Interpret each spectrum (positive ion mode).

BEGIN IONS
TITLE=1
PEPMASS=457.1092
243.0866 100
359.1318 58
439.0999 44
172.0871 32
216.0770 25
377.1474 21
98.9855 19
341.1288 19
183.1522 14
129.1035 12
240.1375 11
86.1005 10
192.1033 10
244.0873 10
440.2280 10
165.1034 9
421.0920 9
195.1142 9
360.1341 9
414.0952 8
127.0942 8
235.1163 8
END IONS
[M+H]+ of C17H21N4O9P, probably flavin mononucleotide, Cc1cc2nc3c(O)nc(=O)nc-3n(CC(O)C(O)C(O)COP(=O)(O)O)c2cc1C. Class: Pteridines and derivatives. (p = 0.79). Eluted at 182 s.
Peaks: 172.0871 = C10H10N3+; 216.0770 = C11H10N3O2+; 240.1375 = C16H18NO+; 377.1474 = C17H21N4O6+; 421.0920 = C17H18N4O7P+; 439.0999 = C17H20N4O8P+
Chance of each structure for C17H21N4O9P [M+H]+: flavin mononucleotide, Cc1cc2nc3c(O)nc(=O)nc-3n(CC(O)C(O)C(O)COP(=O)(O)O)c2cc1C 79%; Cc1ccc2c(nc3c(=O)[nH]c(=O)nc-3n2CC(O)C(O)C(O)COP(=O)(O)O)c1C 6%; Cc1cc2nc3c(=O)[nH]c(=O)nc-3n(CC(O)C(OP(=O)(O)O)C(O)CO)c2cc1C 5%; Cc1cc2nc3c(=O)[nH]c(=O)nc-3n(CC(O)C(O)C(CO)OP(=O)(O)O)c2cc1C 4%; not listed 6%

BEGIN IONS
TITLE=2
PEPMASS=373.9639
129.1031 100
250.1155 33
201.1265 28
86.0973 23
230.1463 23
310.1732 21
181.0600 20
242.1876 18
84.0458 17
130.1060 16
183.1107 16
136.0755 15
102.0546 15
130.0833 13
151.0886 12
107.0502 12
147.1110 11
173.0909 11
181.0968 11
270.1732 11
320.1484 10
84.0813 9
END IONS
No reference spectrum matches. Formula: undetermined. By mass alone: 129.1031 C6H13N2O+, 102.0546 C4H8NO2+, 84.0813 C5H10N+. Eluted at 189 s.

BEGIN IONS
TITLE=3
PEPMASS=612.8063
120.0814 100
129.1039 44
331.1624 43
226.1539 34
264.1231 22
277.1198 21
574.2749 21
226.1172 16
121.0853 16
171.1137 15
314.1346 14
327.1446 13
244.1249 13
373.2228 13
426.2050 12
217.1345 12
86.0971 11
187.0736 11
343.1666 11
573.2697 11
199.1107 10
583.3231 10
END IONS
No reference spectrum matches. Formula: undetermined. By mass alone: 120.0814 C8H10N+, 86.0971 C5H12N+. Often a marker: 120.0814 (phenylalanine immonium); isomers are possible. Eluted at 236 s.

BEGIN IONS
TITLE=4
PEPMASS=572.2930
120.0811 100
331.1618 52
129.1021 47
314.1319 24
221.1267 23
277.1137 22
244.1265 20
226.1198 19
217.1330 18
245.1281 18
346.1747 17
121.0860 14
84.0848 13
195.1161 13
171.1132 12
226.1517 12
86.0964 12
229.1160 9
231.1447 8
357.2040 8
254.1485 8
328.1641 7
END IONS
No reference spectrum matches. Formula: undetermined. By mass alone: 171.1132 C8H15N2O2+, 120.0811 C8H10N+, 86.0964 C5H12N+. Often a marker: 120.0811 (phenylalanine immonium); isomers are possible. Eluted at 238 s.

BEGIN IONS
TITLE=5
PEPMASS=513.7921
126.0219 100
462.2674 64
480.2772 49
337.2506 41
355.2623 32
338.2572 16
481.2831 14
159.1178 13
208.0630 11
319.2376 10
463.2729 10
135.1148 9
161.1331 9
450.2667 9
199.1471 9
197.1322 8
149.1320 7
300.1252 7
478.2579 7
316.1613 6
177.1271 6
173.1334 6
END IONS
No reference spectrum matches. Formula: undetermined. By mass alone: 173.1334 C13H17+, 161.1331 C12H17+, 149.1320 C11H17+. Eluted at 270 s.

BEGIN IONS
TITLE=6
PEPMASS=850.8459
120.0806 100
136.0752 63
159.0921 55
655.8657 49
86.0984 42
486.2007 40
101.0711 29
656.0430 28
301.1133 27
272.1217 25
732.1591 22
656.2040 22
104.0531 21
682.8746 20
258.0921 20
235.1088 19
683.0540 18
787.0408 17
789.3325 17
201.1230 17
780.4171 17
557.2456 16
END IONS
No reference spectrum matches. Formula: undetermined. By mass alone: 159.0921 C10H11N2+, 120.0806 C8H10N+, 101.0711 C4H9N2O+. Often a marker: 159.0921 (tryptophan immonium), 120.0806 (phenylalanine immonium); isomers are possible. Eluted at 305 s.

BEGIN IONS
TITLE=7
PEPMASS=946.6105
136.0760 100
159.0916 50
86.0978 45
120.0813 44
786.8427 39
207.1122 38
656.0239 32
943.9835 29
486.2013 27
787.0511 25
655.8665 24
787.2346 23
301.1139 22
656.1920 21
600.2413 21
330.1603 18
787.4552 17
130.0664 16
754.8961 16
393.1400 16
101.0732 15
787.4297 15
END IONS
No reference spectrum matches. Formula: undetermined. By mass alone: 159.0916 C10H11N2+, 136.0760 C8H10NO+, 120.0813 C8H10N+. Often a marker: 159.0916 (tryptophan immonium), 136.0760 (tyrosine immonium), 120.0813 (phenylalanine immonium); isomers are possible. Eluted at 307 s.

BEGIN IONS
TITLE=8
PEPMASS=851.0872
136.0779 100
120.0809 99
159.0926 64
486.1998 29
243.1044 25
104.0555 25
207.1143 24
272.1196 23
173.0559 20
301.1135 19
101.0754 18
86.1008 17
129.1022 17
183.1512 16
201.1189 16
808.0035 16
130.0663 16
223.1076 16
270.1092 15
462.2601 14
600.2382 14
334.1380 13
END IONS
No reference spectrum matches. Formula: undetermined. By mass alone: 173.0559 C6H9N2O4+, 129.1022 C6H13N2O+, 120.0809 C8H10N+. Often a marker: 120.0809 (phenylalanine immonium); isomers are possible. Eluted at 308 s.

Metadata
Source: Mus musculus
Mass spectrometer: maXis 4G
Study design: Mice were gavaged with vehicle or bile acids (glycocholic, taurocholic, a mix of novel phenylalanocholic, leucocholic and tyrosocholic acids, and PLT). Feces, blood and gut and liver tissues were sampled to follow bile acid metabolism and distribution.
Sample metadata: material: liver; treatment: glycocholic acid gavage; extract: methanol-water (7:3)
Title: Bile acids gavage experiment
